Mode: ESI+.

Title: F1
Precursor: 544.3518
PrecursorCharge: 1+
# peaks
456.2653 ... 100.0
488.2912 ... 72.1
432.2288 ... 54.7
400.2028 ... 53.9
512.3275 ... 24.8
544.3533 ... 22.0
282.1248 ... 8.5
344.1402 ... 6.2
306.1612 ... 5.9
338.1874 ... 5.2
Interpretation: Candidate ion formulas, none certain: C32H51NO4P+ (100% of fragment height). Precursor loses CH4O to 512.3275, C4H8 to 488.2912. Retention time: 2376 s.

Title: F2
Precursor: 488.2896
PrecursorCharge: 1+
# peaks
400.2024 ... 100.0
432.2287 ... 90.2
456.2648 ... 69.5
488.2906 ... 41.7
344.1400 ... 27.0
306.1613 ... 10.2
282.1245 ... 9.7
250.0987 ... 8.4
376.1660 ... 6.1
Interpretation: Precursor loses CH4O to 456.2648, C4H8 to 432.2287. Retention time: 2386 s.

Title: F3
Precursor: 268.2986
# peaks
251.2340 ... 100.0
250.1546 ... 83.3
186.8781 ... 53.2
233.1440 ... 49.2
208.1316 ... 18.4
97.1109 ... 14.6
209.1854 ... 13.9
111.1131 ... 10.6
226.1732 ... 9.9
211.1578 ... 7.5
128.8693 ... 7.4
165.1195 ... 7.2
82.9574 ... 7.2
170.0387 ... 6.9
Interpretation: Tentative composition C18H38N+. Some main peaks are unassigned, so the spectrum may be mixed. Retention time: 2388 s.

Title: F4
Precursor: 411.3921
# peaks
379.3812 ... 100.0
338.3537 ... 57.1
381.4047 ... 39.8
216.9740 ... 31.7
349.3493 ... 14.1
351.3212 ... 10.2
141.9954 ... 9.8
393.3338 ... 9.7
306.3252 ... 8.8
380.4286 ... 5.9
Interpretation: Tentative composition C25H51N2O2+. Retention time: 2419 s.

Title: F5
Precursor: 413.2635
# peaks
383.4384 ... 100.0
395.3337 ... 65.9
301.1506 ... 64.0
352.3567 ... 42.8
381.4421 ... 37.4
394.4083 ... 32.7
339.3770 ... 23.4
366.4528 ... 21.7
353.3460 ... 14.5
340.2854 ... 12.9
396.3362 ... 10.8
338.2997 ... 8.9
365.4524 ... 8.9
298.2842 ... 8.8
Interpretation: Ion formula C24H38NaO4+; adduct and structure open. This scan alone may not settle the call. Some main peaks are unassigned, so the spectrum may be mixed. Retention time: 2425 s.

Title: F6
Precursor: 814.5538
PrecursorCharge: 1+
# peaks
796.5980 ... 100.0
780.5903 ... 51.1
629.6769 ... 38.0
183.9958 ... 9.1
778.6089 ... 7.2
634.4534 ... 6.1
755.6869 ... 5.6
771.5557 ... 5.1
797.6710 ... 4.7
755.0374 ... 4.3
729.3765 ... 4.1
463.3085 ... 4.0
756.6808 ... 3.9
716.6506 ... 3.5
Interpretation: Tentative composition C44H81NO10P+. Some main peaks are unassigned, so the spectrum may be mixed. Retention time: 2471 s.

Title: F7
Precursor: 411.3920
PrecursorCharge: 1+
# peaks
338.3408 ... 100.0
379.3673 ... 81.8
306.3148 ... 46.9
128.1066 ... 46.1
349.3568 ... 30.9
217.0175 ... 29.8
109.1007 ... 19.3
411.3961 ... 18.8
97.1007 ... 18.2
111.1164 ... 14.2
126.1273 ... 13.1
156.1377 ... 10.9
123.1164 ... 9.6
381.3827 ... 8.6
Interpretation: Tentative composition C25H51N2O2+. Retention time: 2487 s.

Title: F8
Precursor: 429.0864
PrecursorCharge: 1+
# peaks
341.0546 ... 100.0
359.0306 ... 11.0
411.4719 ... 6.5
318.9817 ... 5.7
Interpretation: Likely siloxane background ion. This scan alone may not settle the call. Retention time: 2493 s.

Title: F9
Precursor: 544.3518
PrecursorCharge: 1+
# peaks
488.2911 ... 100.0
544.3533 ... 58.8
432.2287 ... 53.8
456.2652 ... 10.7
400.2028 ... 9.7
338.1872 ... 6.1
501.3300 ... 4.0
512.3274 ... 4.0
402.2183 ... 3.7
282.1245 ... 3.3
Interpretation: Tentative composition C32H51NO4P+. Another ion of the same compound would help confirm this. Retention time: 2495 s.

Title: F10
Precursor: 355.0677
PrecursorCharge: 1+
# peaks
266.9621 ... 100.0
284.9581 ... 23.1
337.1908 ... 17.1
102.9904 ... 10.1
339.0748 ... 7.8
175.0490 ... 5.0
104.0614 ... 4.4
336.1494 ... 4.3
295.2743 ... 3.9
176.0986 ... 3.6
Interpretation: Likely siloxane background ion. This scan alone may not settle the call. Retention time: 2567 s.

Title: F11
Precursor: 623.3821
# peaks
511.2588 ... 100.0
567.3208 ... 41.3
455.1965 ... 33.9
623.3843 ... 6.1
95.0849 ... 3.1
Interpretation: Candidate ion formulas, none certain: C38H56O5P+ (100% of fragment height). Precursor loses C4H8 to 567.3208. Retention time: 2611 s.

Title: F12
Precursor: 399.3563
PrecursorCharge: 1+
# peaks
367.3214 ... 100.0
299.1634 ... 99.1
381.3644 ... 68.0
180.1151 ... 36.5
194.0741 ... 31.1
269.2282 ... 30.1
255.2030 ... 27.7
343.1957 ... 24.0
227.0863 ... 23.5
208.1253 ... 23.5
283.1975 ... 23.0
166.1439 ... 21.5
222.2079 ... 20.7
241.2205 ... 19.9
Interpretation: No annotation. Retention time: 2614 s.

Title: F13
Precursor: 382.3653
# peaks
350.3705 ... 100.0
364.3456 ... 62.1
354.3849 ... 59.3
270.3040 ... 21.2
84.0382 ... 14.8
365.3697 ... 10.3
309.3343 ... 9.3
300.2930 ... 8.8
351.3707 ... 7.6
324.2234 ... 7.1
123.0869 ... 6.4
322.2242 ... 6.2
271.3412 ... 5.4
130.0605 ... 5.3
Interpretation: Tentative composition C24H48NO2+. Retention time: 2624 s.

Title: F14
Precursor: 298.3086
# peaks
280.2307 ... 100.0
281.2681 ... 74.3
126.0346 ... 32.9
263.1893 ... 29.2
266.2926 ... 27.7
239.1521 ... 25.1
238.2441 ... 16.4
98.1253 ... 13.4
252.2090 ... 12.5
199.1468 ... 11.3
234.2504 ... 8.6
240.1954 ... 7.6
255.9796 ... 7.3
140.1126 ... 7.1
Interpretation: Tentative composition C19H40NO+. Some main peaks are unassigned, so the spectrum may be mixed. Retention time: 2633 s.

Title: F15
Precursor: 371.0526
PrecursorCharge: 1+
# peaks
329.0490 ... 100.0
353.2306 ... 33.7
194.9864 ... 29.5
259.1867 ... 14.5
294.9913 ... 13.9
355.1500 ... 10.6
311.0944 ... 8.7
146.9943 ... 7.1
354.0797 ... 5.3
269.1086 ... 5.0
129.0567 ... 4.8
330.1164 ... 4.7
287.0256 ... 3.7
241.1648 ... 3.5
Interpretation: Likely metal adduct ion. This scan alone may not settle the call. Retention time: 2665 s.

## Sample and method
Sample origin: Homo sapiens
Instrument: LTQ Orbitrap Velos
Preparation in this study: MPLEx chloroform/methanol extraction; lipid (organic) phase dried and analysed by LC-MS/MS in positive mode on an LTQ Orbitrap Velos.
Method: lipidomics, positive mode
Time: 0 hours
Treatment: MERS-CoV delta35 mutant infection
Material: Calu-3 2B4 cells
Dataset: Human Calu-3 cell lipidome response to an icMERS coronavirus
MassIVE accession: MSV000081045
